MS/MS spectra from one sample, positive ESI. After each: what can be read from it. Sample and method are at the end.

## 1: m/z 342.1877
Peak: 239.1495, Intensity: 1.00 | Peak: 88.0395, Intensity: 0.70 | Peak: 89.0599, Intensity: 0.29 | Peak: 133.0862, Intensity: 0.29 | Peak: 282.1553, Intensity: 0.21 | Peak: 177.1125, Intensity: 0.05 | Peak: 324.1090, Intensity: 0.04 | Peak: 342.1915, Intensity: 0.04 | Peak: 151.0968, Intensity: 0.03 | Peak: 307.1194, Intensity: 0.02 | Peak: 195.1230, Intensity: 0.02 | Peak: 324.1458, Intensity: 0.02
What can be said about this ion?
Best ion formula, uncertain: C12H28N3O8+. Eluted at 3.1 min.
Peak formulas, by exact mass: 88.0395: C3H6NO2+ | 89.0599: C4H9O2+ | 133.0862: C6H13O3+ | 177.1125: C8H17O4+ | 239.1495: C10H23O6+ | 282.1553: C11H24NO7+ loss of CH4N2O | 342.1915: precursor

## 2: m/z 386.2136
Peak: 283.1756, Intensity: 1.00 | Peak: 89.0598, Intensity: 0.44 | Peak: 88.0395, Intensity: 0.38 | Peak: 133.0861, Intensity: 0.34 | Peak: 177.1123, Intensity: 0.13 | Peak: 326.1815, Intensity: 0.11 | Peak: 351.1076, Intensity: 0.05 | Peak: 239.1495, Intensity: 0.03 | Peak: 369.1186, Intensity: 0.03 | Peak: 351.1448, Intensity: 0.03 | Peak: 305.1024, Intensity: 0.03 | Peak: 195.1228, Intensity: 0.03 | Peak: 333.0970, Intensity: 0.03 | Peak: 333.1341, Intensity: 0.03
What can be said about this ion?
Fragments with one fitting formula: 133.0861 C6H13O3+, 89.0598 C4H9O2+, 88.0395 C3H6NO2+. Possible markers: 133.0861 (polyethylene glycol unit), 89.0598 (polyethylene glycol unit). Eluted at 3.5 min.

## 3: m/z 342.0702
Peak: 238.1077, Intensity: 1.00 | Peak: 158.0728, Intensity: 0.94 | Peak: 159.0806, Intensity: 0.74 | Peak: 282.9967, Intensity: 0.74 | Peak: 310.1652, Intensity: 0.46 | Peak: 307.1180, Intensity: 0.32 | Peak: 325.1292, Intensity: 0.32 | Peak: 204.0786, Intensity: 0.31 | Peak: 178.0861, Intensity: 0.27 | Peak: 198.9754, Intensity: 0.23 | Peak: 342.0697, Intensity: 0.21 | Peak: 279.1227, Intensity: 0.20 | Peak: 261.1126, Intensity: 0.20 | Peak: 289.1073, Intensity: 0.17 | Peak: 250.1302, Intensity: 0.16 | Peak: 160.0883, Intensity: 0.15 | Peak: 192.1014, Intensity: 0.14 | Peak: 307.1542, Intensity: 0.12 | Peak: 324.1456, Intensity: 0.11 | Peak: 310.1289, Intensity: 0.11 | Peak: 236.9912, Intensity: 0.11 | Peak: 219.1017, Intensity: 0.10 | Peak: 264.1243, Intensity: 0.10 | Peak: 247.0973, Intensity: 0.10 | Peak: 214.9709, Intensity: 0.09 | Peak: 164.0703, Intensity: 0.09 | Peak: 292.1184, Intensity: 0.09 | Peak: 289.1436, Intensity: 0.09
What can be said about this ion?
Probably not a sample metabolite as such: calcium adduct ion, CaC10H19N2O7Na+. Eluted at 4.5 min.

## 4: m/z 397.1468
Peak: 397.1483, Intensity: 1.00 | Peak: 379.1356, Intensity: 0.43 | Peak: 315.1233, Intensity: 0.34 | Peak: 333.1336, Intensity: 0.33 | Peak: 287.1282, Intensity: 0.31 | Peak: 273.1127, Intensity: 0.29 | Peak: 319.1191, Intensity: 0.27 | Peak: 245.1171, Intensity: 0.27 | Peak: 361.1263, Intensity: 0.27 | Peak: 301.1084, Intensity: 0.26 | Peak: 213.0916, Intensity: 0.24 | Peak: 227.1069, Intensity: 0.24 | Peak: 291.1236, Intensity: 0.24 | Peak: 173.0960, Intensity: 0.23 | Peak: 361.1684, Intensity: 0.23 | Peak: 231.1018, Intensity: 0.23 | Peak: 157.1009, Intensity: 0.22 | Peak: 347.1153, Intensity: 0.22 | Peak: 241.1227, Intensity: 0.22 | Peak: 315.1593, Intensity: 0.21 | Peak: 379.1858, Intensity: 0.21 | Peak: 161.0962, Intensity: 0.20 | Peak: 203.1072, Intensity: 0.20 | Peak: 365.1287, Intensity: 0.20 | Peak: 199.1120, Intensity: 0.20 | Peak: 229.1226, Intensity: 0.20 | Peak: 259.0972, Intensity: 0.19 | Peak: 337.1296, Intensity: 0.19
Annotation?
Probably not a sample metabolite as such: calcium adduct ion, CaC14H31NO7S+. Eluted at 4.9 min.

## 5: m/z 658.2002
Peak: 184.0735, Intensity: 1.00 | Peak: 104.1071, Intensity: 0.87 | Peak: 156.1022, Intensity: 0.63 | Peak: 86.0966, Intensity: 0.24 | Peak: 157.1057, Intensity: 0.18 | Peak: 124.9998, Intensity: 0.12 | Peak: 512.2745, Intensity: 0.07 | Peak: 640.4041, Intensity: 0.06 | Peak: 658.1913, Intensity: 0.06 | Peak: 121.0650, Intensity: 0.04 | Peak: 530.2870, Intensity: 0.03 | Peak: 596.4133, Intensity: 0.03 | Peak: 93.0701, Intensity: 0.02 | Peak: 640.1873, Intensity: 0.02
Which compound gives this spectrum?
Fragments with one fitting formula: 156.1022 C8H14NO2+, 104.1071 C5H14NO+, 86.0966 C5H12N+. Possible markers: 104.1071 (choline). Eluted at 8.4 min.

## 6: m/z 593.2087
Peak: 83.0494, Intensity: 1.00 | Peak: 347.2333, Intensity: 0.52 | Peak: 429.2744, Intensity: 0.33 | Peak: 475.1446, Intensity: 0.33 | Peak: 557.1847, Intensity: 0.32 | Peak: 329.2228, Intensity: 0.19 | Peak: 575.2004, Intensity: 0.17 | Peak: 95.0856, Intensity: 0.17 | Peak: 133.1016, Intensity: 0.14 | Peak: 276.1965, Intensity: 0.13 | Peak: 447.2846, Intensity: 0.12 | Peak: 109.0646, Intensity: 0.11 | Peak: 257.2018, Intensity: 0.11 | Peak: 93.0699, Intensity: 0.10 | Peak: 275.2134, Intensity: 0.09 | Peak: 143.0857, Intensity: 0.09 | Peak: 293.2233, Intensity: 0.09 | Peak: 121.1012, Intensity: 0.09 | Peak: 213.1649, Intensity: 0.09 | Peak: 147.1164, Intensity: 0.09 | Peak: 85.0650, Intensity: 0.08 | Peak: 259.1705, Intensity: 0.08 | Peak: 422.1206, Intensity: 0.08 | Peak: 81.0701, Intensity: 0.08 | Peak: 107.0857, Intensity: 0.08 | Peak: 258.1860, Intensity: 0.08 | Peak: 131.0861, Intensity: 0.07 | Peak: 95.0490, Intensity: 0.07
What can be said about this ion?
Fragments with one fitting formula: 143.0857 C11H11+, 133.1016 C10H13+, 131.0861 C10H11+, 121.1012 C9H13+, 109.0646 C7H9O+, 107.0857 C8H11+, 95.0856 C7H11+, 95.0490 C6H7O+, 93.0699 C7H9+, 85.0650 C5H9O+, 83.0494 C5H7O+, 81.0701 C6H9+. Eluted at 8.6 min.

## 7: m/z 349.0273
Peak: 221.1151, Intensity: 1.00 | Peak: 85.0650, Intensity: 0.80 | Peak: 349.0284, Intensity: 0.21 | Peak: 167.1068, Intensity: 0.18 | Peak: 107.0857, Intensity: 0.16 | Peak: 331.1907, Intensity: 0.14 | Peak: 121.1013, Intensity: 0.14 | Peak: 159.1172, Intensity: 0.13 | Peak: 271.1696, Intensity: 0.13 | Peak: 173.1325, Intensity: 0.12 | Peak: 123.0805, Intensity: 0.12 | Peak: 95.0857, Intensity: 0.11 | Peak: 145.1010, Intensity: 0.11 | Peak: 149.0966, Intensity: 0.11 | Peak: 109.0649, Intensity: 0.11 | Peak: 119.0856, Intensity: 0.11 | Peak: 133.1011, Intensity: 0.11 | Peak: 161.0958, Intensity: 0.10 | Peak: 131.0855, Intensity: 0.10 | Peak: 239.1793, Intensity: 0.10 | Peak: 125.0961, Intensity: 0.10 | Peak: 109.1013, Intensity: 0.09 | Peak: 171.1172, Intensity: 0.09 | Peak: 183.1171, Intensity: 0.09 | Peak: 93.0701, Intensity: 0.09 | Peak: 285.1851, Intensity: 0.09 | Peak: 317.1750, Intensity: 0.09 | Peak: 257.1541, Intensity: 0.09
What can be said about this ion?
Fragments with one fitting formula: 145.1010 C11H13+, 133.1011 C10H13+, 131.0855 C10H11+, 125.0961 C8H13O+, 123.0805 C8H11O+, 121.1013 C9H13+, 119.0856 C9H11+, 109.1013 C8H13+, 109.0649 C7H9O+, 107.0857 C8H11+, 95.0857 C7H11+, 93.0701 C7H9+, 85.0650 C5H9O+. Eluted at 9.2 min.

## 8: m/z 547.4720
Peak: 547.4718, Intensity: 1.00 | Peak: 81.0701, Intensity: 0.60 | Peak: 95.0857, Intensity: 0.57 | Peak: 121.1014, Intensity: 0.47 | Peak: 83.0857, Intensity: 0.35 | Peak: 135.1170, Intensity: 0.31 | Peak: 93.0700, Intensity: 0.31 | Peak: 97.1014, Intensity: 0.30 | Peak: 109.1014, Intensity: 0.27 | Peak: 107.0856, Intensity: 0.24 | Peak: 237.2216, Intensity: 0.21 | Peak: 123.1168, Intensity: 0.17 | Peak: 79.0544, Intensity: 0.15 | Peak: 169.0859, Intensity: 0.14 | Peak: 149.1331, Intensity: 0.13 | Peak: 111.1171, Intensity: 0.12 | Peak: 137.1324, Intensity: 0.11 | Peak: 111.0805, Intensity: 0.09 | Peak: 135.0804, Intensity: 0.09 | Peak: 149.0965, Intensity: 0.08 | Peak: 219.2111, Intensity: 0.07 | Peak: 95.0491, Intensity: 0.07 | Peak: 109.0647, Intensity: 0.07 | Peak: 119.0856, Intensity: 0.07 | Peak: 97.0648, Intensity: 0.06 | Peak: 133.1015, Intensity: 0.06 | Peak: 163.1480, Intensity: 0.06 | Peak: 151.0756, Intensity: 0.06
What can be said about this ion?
Best ion formula, uncertain: C35H63O4+. Eluted at 10.0 min.
Peak formulas, by exact mass: 79.0544: C6H7+ | 81.0701: C6H9+ | 83.0857: C6H11+ | 93.0700: C7H9+ | 95.0491: C6H7O+ | 95.0857: C7H11+ | 97.0648: C6H9O+ | 97.1014: C7H13+ | 107.0856: C8H11+ | 109.0647: C7H9O+ | 109.1014: C8H13+ | 111.0805: C7H11O+ | 111.1171: C8H15+ | 119.0856: C9H11+ | 121.1014: C9H13+ | 123.1168: C9H15+ | 133.1015: C10H13+ | 135.0804: C9H11O+ | 135.1170: C10H15+ | 137.1324: C10H17+ | 149.0965: C10H13O+ | 149.1331: C11H17+ | 151.0756: C9H11O2+ | 163.1480: C12H19+ | 169.0859: C9H13O3+ | 219.2111: C16H27+ | 237.2216: C16H29O+ | 547.4718: precursor

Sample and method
Source given for the study: environmental samples
Instrument: Q Exactive
Sample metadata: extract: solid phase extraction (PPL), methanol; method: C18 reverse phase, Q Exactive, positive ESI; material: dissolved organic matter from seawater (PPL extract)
Study: Lab ETNP 2017 and 2018
Repository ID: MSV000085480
